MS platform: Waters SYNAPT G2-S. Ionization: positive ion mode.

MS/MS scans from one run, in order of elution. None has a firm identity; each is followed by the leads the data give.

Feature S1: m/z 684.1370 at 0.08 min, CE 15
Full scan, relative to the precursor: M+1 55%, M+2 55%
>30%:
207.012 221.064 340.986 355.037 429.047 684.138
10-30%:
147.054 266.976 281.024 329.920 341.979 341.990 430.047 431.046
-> Ranked ion formulas (unconfirmed): C28H30NO19+, score 0.32.

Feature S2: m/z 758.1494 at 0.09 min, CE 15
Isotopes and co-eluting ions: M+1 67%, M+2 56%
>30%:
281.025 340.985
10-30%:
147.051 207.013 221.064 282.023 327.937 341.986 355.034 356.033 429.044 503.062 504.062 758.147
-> Ranked ion formulas (unconfirmed): C34H33NO17P+, score 0.26.

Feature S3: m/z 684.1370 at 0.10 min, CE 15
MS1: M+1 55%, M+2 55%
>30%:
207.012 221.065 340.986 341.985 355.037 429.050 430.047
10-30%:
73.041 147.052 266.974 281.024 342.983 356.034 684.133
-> No confident match or formula.

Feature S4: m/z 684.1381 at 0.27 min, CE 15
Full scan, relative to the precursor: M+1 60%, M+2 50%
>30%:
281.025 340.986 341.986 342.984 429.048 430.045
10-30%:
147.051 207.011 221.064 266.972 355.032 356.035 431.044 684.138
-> Not annotated.

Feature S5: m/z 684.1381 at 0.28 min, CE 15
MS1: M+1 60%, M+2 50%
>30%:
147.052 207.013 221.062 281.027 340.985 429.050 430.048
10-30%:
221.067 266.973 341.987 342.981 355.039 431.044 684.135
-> Ranked ion formulas (unconfirmed): C28H30NO19+, score 0.42.

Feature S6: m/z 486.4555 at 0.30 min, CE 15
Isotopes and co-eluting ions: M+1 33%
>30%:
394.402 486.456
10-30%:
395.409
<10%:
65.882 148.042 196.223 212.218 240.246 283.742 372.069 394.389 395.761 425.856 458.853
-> Ranked ion formulas (unconfirmed): C29H60NO4+, score 0.18.

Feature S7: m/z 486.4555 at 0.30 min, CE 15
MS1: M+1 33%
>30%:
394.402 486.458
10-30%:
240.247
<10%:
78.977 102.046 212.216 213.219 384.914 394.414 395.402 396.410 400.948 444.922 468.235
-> Ranked ion formulas (unconfirmed): C29H60NO4+, score 0.11.

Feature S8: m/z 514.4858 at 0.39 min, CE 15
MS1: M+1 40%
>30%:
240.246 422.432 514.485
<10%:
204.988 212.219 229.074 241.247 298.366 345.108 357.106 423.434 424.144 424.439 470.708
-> Ranked ion formulas (unconfirmed): C31H64NO4+, score 0.28.

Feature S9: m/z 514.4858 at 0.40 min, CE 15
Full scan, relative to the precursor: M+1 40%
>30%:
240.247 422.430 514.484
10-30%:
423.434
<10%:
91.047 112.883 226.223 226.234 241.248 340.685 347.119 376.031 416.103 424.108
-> Ranked ion formulas (unconfirmed): C31H64NO4+, score 0.09.

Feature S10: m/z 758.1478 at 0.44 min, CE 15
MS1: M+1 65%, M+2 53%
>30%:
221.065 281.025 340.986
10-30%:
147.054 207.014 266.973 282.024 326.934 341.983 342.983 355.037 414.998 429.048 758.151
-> Ranked ion formulas (unconfirmed): C34H33NO17P+, score 0.29.

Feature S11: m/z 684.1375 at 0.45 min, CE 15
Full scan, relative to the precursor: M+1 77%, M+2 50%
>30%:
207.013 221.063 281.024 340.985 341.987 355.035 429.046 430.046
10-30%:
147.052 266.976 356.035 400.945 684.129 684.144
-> Not annotated.

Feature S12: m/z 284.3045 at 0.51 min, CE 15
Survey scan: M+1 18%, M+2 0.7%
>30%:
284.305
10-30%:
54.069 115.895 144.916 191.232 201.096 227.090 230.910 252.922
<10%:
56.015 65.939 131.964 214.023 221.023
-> No annotation.

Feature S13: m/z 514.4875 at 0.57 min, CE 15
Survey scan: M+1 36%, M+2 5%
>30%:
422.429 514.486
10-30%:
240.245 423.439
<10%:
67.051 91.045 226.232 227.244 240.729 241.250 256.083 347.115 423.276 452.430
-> Ranked ion formulas (unconfirmed): C31H64NO4+, score 0.17.

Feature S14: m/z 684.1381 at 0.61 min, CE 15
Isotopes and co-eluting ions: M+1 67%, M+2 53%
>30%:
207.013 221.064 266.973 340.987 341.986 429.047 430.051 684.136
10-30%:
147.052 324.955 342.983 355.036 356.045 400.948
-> Ranked ion formulas (unconfirmed): C28H30NO19+, score 0.36.

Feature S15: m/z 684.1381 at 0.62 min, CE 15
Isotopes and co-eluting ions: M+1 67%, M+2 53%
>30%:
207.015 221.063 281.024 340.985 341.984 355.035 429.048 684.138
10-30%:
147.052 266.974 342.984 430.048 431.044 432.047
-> Unassigned.

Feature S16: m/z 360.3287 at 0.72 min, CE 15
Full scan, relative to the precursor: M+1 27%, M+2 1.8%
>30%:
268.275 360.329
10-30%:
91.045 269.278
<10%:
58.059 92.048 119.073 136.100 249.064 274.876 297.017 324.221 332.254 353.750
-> Ranked ion formulas (unconfirmed): C24H42NO+, score 0.17.

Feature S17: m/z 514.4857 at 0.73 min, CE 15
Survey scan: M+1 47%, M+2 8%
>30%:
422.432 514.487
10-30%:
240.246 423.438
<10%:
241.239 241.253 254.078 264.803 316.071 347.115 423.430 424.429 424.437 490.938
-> Ranked ion formulas (unconfirmed): C31H64NO4+, score 0.39.

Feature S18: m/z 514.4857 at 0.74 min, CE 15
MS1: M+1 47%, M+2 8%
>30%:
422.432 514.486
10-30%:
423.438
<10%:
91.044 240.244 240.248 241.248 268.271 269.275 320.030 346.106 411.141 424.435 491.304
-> Ranked ion formulas (unconfirmed): C31H64NO4+, score 0.23.

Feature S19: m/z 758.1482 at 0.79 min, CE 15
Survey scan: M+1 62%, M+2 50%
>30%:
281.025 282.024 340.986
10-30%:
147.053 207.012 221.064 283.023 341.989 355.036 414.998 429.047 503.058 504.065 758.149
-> Ranked ion formulas (unconfirmed): C34H33NO17P+, score 0.29; C41H28NO14+, score 0.14.

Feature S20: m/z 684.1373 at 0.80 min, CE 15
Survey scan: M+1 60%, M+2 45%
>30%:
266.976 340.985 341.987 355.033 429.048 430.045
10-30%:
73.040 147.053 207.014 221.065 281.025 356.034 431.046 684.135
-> No annotation.

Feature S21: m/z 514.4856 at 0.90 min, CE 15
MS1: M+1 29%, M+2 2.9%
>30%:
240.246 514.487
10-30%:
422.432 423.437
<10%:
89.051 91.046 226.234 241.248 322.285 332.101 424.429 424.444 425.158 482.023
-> Ranked ion formulas (unconfirmed): C31H64NO4+, score 0.25.

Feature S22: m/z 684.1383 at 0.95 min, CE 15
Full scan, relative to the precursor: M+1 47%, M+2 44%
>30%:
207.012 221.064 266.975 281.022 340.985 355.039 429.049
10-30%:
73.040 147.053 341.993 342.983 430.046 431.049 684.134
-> Not annotated.

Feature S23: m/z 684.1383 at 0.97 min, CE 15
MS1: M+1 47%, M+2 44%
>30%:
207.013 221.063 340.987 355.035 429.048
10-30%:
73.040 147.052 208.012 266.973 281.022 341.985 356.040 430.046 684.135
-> Unassigned.

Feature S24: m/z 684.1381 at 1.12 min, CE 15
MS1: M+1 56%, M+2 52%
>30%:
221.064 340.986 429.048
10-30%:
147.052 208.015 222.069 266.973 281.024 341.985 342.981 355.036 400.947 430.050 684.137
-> Ranked ion formulas (unconfirmed): C32H30NO14S+, score 0.19.

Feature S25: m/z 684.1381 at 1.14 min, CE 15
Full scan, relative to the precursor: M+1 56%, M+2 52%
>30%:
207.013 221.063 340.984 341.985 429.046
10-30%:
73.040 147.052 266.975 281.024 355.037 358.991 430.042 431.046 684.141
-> No confident match or formula.

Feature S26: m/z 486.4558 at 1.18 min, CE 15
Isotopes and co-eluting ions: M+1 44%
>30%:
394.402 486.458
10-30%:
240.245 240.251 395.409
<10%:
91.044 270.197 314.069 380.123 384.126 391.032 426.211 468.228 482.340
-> Ranked ion formulas (unconfirmed): C29H60NO4+, score 0.08.

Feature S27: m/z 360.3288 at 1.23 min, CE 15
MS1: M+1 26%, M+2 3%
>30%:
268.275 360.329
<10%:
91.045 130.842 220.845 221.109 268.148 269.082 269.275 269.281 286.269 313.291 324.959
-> Ranked ion formulas (unconfirmed): C24H42NO+, score 0.25; C21H46NOS+, score 0.11.

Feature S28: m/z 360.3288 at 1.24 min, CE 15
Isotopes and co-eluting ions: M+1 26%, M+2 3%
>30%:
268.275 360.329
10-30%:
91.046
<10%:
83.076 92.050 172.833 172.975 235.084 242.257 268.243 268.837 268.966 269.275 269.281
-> Ranked ion formulas (unconfirmed): C21H46NOS+, score 0.10.

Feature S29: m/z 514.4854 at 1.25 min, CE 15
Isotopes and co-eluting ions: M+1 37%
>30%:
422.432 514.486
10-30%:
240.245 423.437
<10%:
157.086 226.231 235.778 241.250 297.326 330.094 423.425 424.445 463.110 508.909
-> Ranked ion formulas (unconfirmed): C31H64NO4+, score 0.47. Neutral losses: C3H9NO2 to 423.425.
